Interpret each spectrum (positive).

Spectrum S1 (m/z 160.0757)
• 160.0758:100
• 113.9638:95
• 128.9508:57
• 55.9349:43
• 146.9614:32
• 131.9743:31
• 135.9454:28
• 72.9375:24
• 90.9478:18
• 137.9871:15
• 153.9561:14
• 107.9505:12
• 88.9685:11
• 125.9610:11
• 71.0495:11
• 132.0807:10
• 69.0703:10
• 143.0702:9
Assigned ions: 132.0807 C9H10N+, 71.0495 C4H7O+. Tentative composition C10H10NO+. Much of the strong signal is not assigned to this ion. Retention time: 110 s.

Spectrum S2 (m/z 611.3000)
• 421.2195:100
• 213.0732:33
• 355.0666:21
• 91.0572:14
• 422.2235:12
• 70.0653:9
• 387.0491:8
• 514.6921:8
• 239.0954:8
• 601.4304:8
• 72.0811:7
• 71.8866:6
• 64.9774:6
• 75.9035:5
By mass alone: 72.0811 C4H10N+, 70.0653 C4H8N+. Retention time: 110 s.

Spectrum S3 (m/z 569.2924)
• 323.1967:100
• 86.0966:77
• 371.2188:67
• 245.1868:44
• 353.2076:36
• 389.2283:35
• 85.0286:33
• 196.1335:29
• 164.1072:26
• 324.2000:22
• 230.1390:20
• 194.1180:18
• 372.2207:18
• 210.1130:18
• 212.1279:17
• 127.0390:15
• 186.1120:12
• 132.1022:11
Fragment formulas: 389.2283 C18H33N2O7+, 371.2188 C18H31N2O6+, 245.1868 C12H25N2O3+, 86.0966 C5H12N+. Tentative composition C24H45N2O13+. (p = 0.53). Retention time: 110 s.

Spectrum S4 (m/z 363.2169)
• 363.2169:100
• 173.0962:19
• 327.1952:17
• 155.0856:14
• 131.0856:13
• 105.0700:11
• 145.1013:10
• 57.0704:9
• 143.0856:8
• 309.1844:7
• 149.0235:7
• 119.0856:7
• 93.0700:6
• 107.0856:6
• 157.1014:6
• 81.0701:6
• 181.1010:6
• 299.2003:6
Neutral losses: 2 H2O to 327.1952, 3 H2O to 309.1844, CH2O2 + H2O to 299.2003. By mass alone: 155.0856 C12H11+, 145.1013 C11H13+, 131.0856 C10H11+, 105.0700 C8H9+, 57.0704 C4H9+. Retention time: 105 s.

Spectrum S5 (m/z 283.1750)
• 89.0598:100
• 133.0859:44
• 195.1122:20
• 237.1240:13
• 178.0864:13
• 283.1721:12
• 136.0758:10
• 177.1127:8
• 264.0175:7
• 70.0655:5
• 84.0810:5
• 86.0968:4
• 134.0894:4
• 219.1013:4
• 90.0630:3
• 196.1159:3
Peaks explained: 133.0859 C6H13O3+, 89.0598 C4H9O2+. Tentatively Hexaethylene glycol, OCCOCCOCCOCCOCCOCCO (C12H26O7, [M+H]+). Class: Organooxygen compounds. (p = 0.58). Retention time: 105 s.
Chance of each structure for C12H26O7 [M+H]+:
58% Hexaethylene glycol, OCCOCCOCCOCCOCCOCCO
42% not listed

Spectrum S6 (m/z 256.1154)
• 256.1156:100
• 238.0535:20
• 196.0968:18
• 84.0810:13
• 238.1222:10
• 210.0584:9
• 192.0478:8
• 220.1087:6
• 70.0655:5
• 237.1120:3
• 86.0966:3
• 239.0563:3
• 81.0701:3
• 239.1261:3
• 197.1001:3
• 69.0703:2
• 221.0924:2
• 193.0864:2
Ion formula C10H19NNaO5+; adduct and structure open. Another ion of the same compound would help confirm this. Retention time: 105 s.

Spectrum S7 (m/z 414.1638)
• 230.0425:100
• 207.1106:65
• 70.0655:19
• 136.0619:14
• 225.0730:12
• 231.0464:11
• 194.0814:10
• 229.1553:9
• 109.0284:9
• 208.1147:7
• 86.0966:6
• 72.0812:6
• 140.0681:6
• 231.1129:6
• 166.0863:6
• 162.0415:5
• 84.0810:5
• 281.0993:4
Tentative composition C19H25N3NaO6+. Another ion of the same compound would help confirm this. (p = 0.74). Retention time: 106 s.

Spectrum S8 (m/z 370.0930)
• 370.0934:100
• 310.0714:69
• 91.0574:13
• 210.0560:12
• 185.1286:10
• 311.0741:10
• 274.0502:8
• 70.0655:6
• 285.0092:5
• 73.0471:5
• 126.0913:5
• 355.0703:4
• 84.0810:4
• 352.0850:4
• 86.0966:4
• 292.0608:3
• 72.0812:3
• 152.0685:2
Candidate ion formulas, none certain: C14H21NNaO7S+ 0.17. Neutral losses: C2H4O2 to 310.0714. By mass alone: 86.0966 C5H12N+, 84.0810 C5H10N+, 70.0655 C4H8N+. Retention time: 106 s.

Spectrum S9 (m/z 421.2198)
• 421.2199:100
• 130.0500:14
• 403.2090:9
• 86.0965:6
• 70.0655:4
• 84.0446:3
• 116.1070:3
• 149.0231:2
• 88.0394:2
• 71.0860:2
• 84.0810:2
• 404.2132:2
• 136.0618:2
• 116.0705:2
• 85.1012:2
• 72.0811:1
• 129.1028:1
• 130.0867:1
Candidate ion formulas, none certain: C19H29N6O5+ 0.31. Neutral losses: H2O to 403.2090. By mass alone: 130.0500 C5H8NO3+, 116.1070 C6H14NO+, 86.0965 C5H12N+, 84.0446 C4H6NO+, 70.0655 C4H8N+. Commonly read as 86.0965 (leucine or isoleucine immonium), 84.0446 (glutamate or glutamine fragment), 70.0655 (proline immonium), though other structures fit. Retention time: 109 s.

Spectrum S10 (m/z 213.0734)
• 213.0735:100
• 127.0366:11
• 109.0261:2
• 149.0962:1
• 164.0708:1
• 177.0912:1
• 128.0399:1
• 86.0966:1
Fragments: 127.0366 C4H8NaO3+, 109.0261 C4H6NaO2+. Tentative composition C8H14NaO5+. (p = 0.51). Retention time: 107 s.

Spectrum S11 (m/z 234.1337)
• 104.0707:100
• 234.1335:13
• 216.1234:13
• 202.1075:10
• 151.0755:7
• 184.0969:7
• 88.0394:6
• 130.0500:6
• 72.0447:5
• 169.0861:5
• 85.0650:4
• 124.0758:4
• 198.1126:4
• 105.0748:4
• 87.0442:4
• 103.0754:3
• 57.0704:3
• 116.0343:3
Peaks explained: 216.1234 C10H18NO4+, 202.1075 C9H16NO4+, 184.0969 C9H14NO3+, 151.0755 C9H11O2+, 104.0707 C4H10NO2+, 88.0394 C3H6NO2+. Tentatively Methyl pantothenate, COC(=O)CCNC(=O)C(O)C(C)(C)CO (C10H19NO5, [M+H]+). Class: Carboxylic acids and derivatives. (p = 0.55). Retention time: 104 s.
Chance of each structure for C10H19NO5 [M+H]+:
55% Methyl pantothenate, COC(=O)CCNC(=O)C(O)C(C)(C)CO
45% not listed

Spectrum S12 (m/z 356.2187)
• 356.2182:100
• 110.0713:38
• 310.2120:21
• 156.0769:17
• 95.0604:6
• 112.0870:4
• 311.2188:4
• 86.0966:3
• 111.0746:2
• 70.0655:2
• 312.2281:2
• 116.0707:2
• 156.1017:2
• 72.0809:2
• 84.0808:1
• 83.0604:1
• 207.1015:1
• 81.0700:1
Fragments: 310.2120 C16H28N3O3+, 156.0769 C6H10N3O2+, 110.0713 C5H8N3+, 95.0604 C5H7N2+. C17H30N3O5+; most likely C17H29N3O5 as [M+H]+. No structure assigned. Class: Carboxylic acids and derivatives. (p = 0.85). Retention time: 109 s.

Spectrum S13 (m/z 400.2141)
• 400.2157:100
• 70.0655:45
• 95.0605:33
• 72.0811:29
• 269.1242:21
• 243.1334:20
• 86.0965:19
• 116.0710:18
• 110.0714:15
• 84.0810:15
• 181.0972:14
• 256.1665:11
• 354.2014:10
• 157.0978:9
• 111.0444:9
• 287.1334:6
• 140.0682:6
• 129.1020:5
By mass alone: 116.0710 C5H10NO2+, 95.0605 C5H7N2+, 86.0965 C5H12N+, 72.0811 C4H10N+, 70.0655 C4H8N+. Commonly read as 86.0965 (leucine or isoleucine immonium), 70.0655 (proline immonium), though other structures fit. Retention time: 111 s.

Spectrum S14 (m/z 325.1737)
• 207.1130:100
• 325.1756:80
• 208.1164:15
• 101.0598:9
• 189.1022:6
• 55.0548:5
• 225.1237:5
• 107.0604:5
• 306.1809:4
Tentative composition C16H25N2O5+. This scan alone may not settle the call. (p = 0.66). Retention time: 103 s.

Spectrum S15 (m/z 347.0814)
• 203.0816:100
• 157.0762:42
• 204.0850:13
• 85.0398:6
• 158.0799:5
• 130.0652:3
Candidate ion formulas, none certain: C15H15N4O4S+ 0.28. By mass alone: 157.0762 C10H9N2+, 85.0398 C3H5N2O+. Retention time: 111 s.

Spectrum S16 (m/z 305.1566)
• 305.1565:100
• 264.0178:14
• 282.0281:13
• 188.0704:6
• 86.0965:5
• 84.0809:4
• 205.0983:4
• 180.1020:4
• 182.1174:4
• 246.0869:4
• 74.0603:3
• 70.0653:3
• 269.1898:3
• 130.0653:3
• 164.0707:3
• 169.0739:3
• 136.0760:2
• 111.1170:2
By mass alone: 111.1170 C8H15+, 86.0965 C5H12N+, 84.0809 C5H10N+, 74.0603 C3H8NO+, 70.0653 C4H8N+. Commonly read as 86.0965 (leucine or isoleucine immonium), 84.0809 (lysine or pipecolate immonium), 70.0653 (proline immonium), though other structures fit. Retention time: 105 s.

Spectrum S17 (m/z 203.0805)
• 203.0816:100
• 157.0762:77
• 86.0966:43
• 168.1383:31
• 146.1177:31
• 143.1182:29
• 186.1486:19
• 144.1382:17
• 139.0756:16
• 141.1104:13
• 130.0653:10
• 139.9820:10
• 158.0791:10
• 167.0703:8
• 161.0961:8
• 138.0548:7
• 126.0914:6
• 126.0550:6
Fragments: 157.0762 C10H9N2+, 130.0653 C9H8N+. C11H11N2O2+; most likely C11H10N2O2 as [M+H]+. No structure assigned. Retention time: 110 s.

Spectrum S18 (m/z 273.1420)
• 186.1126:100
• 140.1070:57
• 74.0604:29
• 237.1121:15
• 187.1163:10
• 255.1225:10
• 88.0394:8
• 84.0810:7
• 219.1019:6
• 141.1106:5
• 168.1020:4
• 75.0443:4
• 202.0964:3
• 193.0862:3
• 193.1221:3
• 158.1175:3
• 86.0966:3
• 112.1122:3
By mass alone: 88.0394 C3H6NO2+, 84.0810 C5H10N+, 74.0604 C3H8NO+. Retention time: 107 s.

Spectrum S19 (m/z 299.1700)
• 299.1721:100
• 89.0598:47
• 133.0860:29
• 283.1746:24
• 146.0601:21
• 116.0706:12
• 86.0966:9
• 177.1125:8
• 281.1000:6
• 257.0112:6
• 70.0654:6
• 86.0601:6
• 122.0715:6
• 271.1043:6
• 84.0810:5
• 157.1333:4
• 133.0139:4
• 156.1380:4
By mass alone: 133.0860 C6H13O3+, 116.0706 C5H10NO2+, 89.0598 C4H9O2+, 86.0966 C5H12N+, 70.0654 C4H8N+. Commonly read as 133.0860 (polyethylene glycol unit), 89.0598 (polyethylene glycol unit), 86.0966 (leucine or isoleucine immonium), though other structures fit. Retention time: 106 s.

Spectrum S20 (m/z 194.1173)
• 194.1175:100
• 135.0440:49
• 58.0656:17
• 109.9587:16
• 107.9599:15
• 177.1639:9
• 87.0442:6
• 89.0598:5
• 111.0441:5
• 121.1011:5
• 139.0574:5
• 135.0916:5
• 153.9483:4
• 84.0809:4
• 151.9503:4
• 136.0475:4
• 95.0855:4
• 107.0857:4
Fragments: 135.0440 C8H7O2+, 58.0656 C3H8N+. C11H16NO2+; most likely C11H15NO2 as [M+H]+. No structure assigned. (p = 0.86). Retention time: 106 s.

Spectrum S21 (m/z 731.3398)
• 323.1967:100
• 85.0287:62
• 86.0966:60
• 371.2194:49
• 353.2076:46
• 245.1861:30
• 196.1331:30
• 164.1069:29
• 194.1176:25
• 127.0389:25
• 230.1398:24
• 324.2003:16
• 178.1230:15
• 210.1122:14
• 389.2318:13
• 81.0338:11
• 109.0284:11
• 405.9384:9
By mass alone: 86.0966 C5H12N+, 85.0287 C4H5O2+, 81.0338 C5H5O+. Commonly read as 86.0966 (leucine or isoleucine immonium), though other structures fit. Retention time: 111 s.

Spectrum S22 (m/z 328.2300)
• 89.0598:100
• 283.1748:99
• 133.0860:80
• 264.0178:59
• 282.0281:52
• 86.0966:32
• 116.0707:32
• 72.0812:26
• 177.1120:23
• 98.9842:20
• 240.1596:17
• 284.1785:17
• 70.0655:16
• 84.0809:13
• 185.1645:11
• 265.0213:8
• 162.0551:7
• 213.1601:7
By mass alone: 116.0707 C5H10NO2+, 89.0598 C4H9O2+, 86.0966 C5H12N+, 72.0812 C4H10N+, 70.0655 C4H8N+. Commonly read as 89.0598 (polyethylene glycol unit), 86.0966 (leucine or isoleucine immonium), 70.0655 (proline immonium), though other structures fit. Retention time: 104 s.

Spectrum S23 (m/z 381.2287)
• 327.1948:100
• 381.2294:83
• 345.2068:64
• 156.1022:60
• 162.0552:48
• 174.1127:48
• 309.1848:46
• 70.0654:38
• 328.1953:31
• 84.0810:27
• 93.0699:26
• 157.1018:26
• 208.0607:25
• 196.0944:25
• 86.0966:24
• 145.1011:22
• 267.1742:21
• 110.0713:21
Candidate ion formulas, none certain: C22H29N4O2+ 0.59. The first would be C22H28N4O2 as [M+H]+. If C22H29N4O2+: fragments: 345.2068 C22H25N4+, 162.0552 C9H8NO2+, 156.1022 C8H14NO2+. Neutral losses: 2 H2O to 345.2068. Retention time: 103 s.

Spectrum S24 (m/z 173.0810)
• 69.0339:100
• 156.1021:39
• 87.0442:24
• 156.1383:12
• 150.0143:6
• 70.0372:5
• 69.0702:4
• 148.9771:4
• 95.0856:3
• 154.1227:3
Fragment formulas: 87.0442 C4H7O2+, 69.0339 C4H5O+. Tentative composition C8H13O4+. (p = 0.57). Retention time: 108 s.

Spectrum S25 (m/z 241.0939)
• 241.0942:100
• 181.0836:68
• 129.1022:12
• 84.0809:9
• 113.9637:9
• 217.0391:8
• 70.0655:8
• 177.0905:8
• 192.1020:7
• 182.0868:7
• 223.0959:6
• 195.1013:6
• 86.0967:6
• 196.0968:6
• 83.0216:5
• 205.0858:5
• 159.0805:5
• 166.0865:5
By mass alone: 86.0967 C5H12N+, 84.0809 C5H10N+, 70.0655 C4H8N+. Retention time: 110 s.

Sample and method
Source: Rattus norvegicus
MS platform: Q Exactive
Sample: material: feces
Dataset: ONR RatStudy
MassIVE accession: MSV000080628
